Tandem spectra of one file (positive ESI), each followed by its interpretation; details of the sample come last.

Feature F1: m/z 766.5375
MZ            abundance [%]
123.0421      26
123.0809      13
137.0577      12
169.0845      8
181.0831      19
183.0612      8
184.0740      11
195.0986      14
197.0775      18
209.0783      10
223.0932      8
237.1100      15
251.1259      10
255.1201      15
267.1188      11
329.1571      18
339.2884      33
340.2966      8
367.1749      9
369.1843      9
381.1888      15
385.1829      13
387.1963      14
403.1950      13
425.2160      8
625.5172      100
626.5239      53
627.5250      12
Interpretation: Composition C43H77NO8P+; not identified further. RT = 9.5 min

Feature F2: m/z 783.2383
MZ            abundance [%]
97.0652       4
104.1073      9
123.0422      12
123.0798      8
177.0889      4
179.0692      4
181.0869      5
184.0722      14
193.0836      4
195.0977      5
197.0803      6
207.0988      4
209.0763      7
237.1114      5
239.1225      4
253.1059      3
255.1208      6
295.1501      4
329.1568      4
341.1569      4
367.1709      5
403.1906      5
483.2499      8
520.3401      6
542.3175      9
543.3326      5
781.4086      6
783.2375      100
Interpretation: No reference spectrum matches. No confident formula. Small ions: 104.1073 C5H14NO+, 97.0652 C6H9O+. Commonly read as 104.1073 (choline), though other structures fit. RT = 6.8 min

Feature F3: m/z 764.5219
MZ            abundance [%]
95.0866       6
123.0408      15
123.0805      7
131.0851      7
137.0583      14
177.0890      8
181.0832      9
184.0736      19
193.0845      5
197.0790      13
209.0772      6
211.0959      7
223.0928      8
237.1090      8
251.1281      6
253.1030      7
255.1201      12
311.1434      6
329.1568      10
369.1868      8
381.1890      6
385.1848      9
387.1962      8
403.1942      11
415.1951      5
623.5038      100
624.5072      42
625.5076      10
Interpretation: Composition C43H75NO8P+; not identified further. RT = 8.6 min

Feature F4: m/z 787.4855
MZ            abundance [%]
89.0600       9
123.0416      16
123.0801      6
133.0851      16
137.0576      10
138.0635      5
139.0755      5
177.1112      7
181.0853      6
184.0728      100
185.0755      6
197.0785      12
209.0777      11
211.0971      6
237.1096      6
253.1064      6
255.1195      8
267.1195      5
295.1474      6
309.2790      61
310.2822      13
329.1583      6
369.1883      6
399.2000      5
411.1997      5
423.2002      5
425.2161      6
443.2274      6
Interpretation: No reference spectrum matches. No confident formula. Small ions: 139.0755 C8H11O2+, 89.0600 C4H9O2+. RT = 8.1 min

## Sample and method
Source given for the study: Homo sapiens
Mass spectrometer: maXis
Extract: ethanol
Method: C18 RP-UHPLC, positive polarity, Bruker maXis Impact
Study: CIAO C18-LC-MS/MS Positive Polarity
MassIVE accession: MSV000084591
